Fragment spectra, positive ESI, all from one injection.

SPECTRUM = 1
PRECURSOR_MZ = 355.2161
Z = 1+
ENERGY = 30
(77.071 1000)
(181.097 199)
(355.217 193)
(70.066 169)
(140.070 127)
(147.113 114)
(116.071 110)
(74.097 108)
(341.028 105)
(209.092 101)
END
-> Tentative formulas, best first: C17H31N4O2S+, score 0.76. If right, neutral C17H30N4O2S, [M+H]+. Assuming C17H31N4O2S+: fragments: 181.097 C9H13N2O2+, 77.071 C2H9N2O+. The spectrum may be mixed. It comes off at 3.4 min.

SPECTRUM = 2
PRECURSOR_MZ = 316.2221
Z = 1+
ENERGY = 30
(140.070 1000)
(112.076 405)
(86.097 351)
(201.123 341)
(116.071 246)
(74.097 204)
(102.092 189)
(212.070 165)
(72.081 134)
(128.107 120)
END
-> Ion formula probably C15H30N3O4+. This spectrum alone may not be enough to confirm it. Confidence 0.73. It comes off at 3.4 min.
Possible structures for C15H29N3O4 [M+H]+ (probability): CC(C)C(N)C(=O)NC(C(=O)NC(C(=O)O)C(C)C)C(C)C, p=0.24 | something else, p=0.76

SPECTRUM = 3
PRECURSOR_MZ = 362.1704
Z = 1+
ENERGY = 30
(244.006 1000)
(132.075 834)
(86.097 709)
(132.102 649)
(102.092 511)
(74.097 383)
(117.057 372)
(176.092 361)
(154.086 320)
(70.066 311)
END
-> Low-mass fragments fit 154.086 C8H12NO2+, 132.102 C6H14NO2+, 102.092 C5H12NO+, 86.097 C5H12N+, 74.097 C4H12N+. It comes off at 3.5 min.

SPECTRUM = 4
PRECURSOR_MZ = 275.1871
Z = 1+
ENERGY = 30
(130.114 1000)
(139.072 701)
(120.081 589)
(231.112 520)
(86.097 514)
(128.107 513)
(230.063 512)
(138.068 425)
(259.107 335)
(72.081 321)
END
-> Low-mass fragments fit 128.107 C7H14NO+, 120.081 C8H10N+, 86.097 C5H12N+, 72.081 C4H10N+. It comes off at 3.5 min.

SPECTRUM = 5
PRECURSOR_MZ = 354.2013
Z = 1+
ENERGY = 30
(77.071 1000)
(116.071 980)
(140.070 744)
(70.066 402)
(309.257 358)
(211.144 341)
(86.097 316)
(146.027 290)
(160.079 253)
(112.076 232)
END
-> Main product ions: 116.071 C5H10NO2+, 77.071 C2H9N2O+. C17H28N3O5+; most likely C17H27N3O5 as [M+H]+. No structure assigned. Confidence 0.76. It comes off at 3.5 min.

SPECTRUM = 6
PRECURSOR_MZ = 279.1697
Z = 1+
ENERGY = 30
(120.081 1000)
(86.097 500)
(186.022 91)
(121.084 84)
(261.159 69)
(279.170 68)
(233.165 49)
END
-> Fragment formulas: 261.159 C15H21N2O2+, 233.165 C14H21N2O+, 120.081 C8H10N+, 86.097 C5H12N+. Tentatively H-Phe-Leu-OH, CC(C)CC(NC(=O)C(N)Cc1ccccc1)C(=O)O or a related isomer (C15H22N2O3, [M+H]+). Likely class: Carboxylic acids and derivatives. Confidence 0.53. It comes off at 3.6 min.

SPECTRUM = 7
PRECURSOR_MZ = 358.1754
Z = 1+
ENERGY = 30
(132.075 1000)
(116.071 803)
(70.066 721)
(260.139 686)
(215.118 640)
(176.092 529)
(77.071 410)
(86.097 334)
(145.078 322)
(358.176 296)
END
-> Ion formula probably C19H24N3O4+. This scan alone may not settle the call. Confidence 0.77. It comes off at 3.6 min.

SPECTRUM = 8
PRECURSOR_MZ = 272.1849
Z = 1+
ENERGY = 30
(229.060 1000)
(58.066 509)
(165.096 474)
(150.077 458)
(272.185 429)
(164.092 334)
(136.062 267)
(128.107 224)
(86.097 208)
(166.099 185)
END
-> Ion formula probably C14H26NO4+. This spectrum alone may not be enough to confirm it. Confidence 0.69. It comes off at 3.6 min.

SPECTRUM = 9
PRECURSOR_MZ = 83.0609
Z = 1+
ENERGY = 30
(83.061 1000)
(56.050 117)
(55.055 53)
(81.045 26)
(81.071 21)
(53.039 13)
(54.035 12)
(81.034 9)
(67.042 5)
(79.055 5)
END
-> Precursor loses HCN to 56.050. Low-mass fragments fit 81.045 C4H5N2+. It comes off at 3.7 min.

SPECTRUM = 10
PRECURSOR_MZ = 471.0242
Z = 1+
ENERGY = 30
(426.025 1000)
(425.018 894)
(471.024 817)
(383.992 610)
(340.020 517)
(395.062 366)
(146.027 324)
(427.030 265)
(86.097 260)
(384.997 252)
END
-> Precursor loses CH2O2 to 425.018. Low-mass fragments fit 86.097 C5H12N+. It comes off at 3.7 min.

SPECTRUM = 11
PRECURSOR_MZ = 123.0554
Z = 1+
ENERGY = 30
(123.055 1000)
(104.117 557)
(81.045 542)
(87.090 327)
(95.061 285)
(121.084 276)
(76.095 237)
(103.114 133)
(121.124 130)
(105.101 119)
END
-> Precursor loses CO to 95.061, C2H2O to 81.045. Ion formula C6H7N2O+; adduct and structure open. This scan alone may not settle the call. It comes off at 3.7 min.

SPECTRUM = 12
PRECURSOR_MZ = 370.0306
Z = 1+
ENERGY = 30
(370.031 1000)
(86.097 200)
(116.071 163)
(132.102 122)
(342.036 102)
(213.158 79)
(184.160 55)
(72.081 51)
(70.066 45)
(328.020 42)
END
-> Precursor loses CO to 342.036, C2H2O to 328.020. Low-mass fragments fit 132.102 C6H14NO2+, 116.071 C5H10NO2+, 86.097 C5H12N+, 72.081 C4H10N+, 70.066 C4H8N+. It comes off at 3.7 min.

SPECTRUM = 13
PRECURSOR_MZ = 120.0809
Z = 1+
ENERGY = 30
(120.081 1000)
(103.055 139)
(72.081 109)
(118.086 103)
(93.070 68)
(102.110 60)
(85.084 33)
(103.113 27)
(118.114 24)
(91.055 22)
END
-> Precursor loses NH3 to 103.055, HCN to 93.070. Ion formula C8H10N+; adduct and structure open. May be an in-source fragment. It comes off at 3.7 min.

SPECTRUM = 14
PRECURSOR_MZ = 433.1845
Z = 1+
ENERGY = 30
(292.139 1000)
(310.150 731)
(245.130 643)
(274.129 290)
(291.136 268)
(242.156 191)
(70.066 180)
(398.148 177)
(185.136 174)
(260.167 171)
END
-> Precursor loses H2O + NH3 to 398.148. Low-mass fragments fit 70.066 C4H8N+. It comes off at 3.7 min.

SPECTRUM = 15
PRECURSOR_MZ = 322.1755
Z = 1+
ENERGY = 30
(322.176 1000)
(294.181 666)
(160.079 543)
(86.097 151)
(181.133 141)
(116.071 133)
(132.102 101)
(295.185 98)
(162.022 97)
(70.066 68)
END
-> Precursor loses CO to 294.181. Ion formula probably C16H24N3O4+. This spectrum alone may not be enough to confirm it. Confidence 0.59. It comes off at 3.7 min.

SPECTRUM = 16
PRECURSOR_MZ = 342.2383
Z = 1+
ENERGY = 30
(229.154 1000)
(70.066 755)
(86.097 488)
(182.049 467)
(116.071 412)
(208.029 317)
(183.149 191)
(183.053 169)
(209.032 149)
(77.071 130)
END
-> Assigned ions: 229.154 C11H21N2O3+, 70.066 C4H8N+. Tentatively diprotin A, CCC(C)C(N)C(=O)N1CCCC1C(=O)NC(C(=O)O)C(C)CC or a related isomer (C17H31N3O4, [M+H]+). Confidence 0.62. The spectrum may be mixed. It comes off at 3.7 min.
Possible structures for C17H31N3O4 [M+H]+ (probability): diprotin A, CCC(C)C(N)C(=O)N1CCCC1C(=O)NC(C(=O)O)C(C)CC, p=0.20 | Ile-Pro-Leu, CCC(C)C(N)C(=O)N1CCCC1C(=O)NC(CC(C)C)C(=O)O, p=0.09 | Leu-Pro-Ile, CCC(C)C(NC(=O)C1CCCN1C(=O)C(N)CC(C)C)C(=O)O, p=0.05 | Ile-Ile-Pro, CCC(C)C(N)C(=O)NC(C(=O)N1CCCC1C(=O)O)C(C)CC, p=0.05 | something else, p=0.61

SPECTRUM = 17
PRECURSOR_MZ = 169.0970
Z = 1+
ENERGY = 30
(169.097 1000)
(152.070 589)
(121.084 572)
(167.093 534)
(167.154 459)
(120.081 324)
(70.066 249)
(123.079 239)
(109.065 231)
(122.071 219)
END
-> Precursor loses NH3 to 152.070. Peaks explained: 152.070 C8H10NO2+, 109.065 C7H9O+, 70.066 C4H8N+. C8H13N2O2+; most likely C8H12N2O2 as [M+H]+. No structure assigned. The spectrum may be mixed. It comes off at 3.8 min.

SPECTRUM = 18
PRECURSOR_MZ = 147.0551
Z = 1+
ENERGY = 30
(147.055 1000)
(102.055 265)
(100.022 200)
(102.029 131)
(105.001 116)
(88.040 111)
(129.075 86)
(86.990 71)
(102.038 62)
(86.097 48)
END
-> Not annotated. It comes off at 3.8 min.

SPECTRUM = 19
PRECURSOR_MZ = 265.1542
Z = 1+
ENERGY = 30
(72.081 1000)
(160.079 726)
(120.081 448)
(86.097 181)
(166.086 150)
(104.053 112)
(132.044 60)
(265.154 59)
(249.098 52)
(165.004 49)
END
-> Fragment formulas: 120.081 C8H10N+, 72.081 C4H10N+. Tentatively Valylphenylalanine, CC(C)C(N)C(=O)NC(Cc1ccccc1)C(=O)O or a related isomer (C14H20N2O3, [M+H]+). Likely class: Carboxylic acids and derivatives. Confidence 0.59. It comes off at 3.8 min.
Possible structures for C14H20N2O3 [M+H]+ (probability): Valylphenylalanine, CC(C)C(N)C(=O)NC(Cc1ccccc1)C(=O)O, p=0.43 | something else, p=0.57

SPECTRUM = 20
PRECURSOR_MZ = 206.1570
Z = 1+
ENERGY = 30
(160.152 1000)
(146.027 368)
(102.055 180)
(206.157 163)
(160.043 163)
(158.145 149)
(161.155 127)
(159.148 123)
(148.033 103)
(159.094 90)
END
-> Precursor loses CH2O2 to 160.152. It comes off at 3.8 min.

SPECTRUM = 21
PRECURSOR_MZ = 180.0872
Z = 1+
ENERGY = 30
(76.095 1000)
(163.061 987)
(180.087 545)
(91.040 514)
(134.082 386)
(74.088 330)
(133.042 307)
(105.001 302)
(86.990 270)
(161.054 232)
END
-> Precursor loses NH3 to 163.061, CH2O2 to 134.082. Fragment formulas: 163.061 C6H11O5+, 134.082 C5H12NO3+. Ion formula probably C6H14NO5+. Much of the strong signal is not assigned to this ion. It comes off at 3.8 min.

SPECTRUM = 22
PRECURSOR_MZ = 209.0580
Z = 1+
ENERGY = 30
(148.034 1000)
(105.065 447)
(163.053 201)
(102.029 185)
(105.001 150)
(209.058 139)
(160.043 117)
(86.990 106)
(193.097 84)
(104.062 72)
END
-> Precursor loses CH2O2 to 163.053. Low-mass fragments fit 105.065 C3H9N2O2+. It comes off at 3.8 min.

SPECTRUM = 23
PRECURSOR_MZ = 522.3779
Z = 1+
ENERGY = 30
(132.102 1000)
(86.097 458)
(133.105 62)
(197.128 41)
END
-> Assigned ions: 132.102 C6H14NO2+, 86.097 C5H12N+. Ion formula probably C30H52NO6+. Confidence 0.84. It comes off at 3.8 min.
Possible structures for C30H51NO6 [M+H]+ (probability): CCC(C)C(NC1CCC2(C)C(C1)CC(O)C1C2CC(O)C2(C)C(C(C)CCC(=O)O)CCC12)C(=O)O, p=0.10 | CC(C)CC(NC1CCC2(C)C(C1)CC(O)C1C2CC(O)C2(C)C(C(C)CCC(=O)O)CCC12)C(=O)O, p=0.04 | CC(C)CC(NC(=O)CCC(C)C1CCC2C3C(O)C(O)C4CC(O)CCC4(C)C3CCC12C)C(=O)O (in silico), p=0.03 | something else, p=0.83

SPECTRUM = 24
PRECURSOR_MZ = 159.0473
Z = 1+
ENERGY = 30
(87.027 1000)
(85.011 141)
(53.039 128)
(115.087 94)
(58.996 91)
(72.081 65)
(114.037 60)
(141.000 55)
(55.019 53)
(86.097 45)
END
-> C7H11O2S+; most likely C7H10O2S as [M+H]+. No structure assigned. Confidence 0.85. It comes off at 3.8 min.
Possible structures for C7H10O2S [M+H]+ (probability): 4-sulfanylidenebutyl prop-2-enoate, C=CC(=O)OCCCC=S, p=0.10 | 2-(thiiran-2-yl)ethyl prop-2-enoate, C=CC(=O)OCCC1CS1, p=0.06 | something else, p=0.84

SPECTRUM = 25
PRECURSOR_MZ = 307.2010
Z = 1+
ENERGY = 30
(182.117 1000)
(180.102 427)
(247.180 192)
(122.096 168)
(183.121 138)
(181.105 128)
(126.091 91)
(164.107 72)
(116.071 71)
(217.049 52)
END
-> Precursor loses C2H4O2 to 247.180. C17H27N2O3+; most likely C17H26N2O3 as [M+H]+. No structure assigned. This scan alone may not settle the call. Confidence 0.75. It comes off at 3.8 min.

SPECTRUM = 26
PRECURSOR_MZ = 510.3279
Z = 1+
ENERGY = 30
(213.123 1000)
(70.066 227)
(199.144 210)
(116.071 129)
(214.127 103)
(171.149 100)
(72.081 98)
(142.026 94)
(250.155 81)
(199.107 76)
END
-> Fragments: 213.123 C10H17N2O3+, 199.144 C10H19N2O2+, 171.149 C9H19N2O+, 116.071 C5H10NO2+, 72.081 C4H10N+, 70.066 C4H8N+. Tentatively CC(C)C(N)C(=O)NC(C(=O)NC(C(=O)N1CCCC1C(=O)N1CCCC1C(=O)O)C(C)C)C(C)C or a related isomer (C25H43N5O6, [M+H]+). Likely class: Polypeptides. Confidence 0.52. It comes off at 3.8 min.
Possible structures for C25H43N5O6 [M+H]+ (probability): CC(C)C(N)C(=O)NC(C(=O)NC(C(=O)N1CCCC1C(=O)N1CCCC1C(=O)O)C(C)C)C(C)C, p=0.38 | something else, p=0.62

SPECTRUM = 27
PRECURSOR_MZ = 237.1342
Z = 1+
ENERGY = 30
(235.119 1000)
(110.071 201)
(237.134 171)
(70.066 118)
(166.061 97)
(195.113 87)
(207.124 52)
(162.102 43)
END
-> Ion formula C11H17N4O2+; adduct and structure open. This ion alone may not settle the call. It comes off at 3.9 min.

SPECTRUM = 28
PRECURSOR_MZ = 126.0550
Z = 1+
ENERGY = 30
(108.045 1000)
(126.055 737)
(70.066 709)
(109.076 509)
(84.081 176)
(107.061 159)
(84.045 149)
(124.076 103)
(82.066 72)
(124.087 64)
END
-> Precursor loses H2O to 108.045, C2H2O to 84.045. Fragment formulas: 108.045 C6H6NO+, 84.045 C4H6NO+, 70.066 C4H8N+. C6H8NO2+; most likely C6H7NO2 as [M+H]+. No structure assigned. Confidence 0.89. It comes off at 3.9 min.

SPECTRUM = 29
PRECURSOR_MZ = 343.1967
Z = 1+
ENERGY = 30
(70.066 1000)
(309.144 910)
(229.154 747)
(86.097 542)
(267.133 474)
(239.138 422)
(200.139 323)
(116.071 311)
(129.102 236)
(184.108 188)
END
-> Assigned ions: 229.154 C11H21N2O3+, 70.066 C4H8N+. Tentatively Asn-Pro-Ile, CCC(C)C(NC(=O)C1CCCN1C(=O)C(N)CC(N)=O)C(=O)O or a related isomer (C15H26N4O5, [M+H]+). Confidence 0.52. It comes off at 4.0 min.
Possible structures for C15H26N4O5 [M+H]+ (probability): Asn-Pro-Ile, CCC(C)C(NC(=O)C1CCCN1C(=O)C(N)CC(N)=O)C(=O)O, p=0.14 | Asn-Pro-Leu, CC(C)CC(NC(=O)C1CCCN1C(=O)C(N)CC(N)=O)C(=O)O, p=0.08 | something else, p=0.78

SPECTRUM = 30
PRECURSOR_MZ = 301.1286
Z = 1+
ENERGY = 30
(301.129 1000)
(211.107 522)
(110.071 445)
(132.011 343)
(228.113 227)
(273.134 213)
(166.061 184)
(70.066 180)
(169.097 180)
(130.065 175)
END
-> Precursor loses CO to 273.134. Ion formula C15H17N4O3+; adduct and structure open. Likely class: Carboxylic acids and derivatives. This scan alone may not settle the call. Confidence 0.93. It comes off at 4.0 min.
Possible structures for C15H18N4O4 [M+H-H2O]+ (probability): YH dipeptide, NC(Cc1ccc(O)cc1)C(=O)NC(Cc1cnc[nH]1)C(=O)O, p=0.19 | histidyltyrosine, NC(Cc1cnc[nH]1)C(=O)NC(Cc1ccc(O)cc1)C(=O)O, p=0.04 | something else, p=0.77

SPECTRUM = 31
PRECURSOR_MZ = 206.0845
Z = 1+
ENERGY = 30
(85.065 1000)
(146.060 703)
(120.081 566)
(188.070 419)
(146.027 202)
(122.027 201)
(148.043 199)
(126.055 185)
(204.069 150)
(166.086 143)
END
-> Main product ions: 120.081 C8H10N+, 85.065 C5H9O+. [M+H]+ of C8H15NO3S; best candidate, uncertain: CC(=O)CC(C)NC(CS)C(=O)O. Likely class: Carboxylic acids and derivatives. Confidence 0.55. It comes off at 4.0 min.
Possible structures for C8H15NO3S [M+H]+ (probability): CC(=O)CC(C)NC(CS)C(=O)O, p=0.55 | something else, p=0.45

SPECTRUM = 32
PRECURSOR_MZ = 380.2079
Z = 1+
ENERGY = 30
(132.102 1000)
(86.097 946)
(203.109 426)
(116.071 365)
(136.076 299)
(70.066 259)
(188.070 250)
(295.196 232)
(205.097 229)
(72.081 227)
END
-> Low-mass fragments fit 136.076 C8H10NO+, 132.102 C6H14NO2+, 116.071 C5H10NO2+, 86.097 C5H12N+, 72.081 C4H10N+. It comes off at 4.0 min.

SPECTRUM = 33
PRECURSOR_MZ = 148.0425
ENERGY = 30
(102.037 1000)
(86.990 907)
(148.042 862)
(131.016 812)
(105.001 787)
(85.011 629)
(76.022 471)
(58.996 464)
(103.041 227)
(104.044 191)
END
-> Precursor loses NH3 to 131.016, CH2O2 to 102.037. It comes off at 4.0 min.

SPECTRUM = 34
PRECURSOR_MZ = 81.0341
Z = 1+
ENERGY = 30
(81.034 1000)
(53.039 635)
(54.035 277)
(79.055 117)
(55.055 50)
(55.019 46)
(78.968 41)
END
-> Precursor loses CO to 53.039. It comes off at 4.0 min.

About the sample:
Organism or sample type: Mus musculus gut microbiota
MS platform: Thermo Q Exactive Orbitrap
Dose: 4 g/L
Method: HILIC positive mode
Time: 24 h
Material: culture medium of fecal microbiota
Treatment: 13C-inulin
Sample: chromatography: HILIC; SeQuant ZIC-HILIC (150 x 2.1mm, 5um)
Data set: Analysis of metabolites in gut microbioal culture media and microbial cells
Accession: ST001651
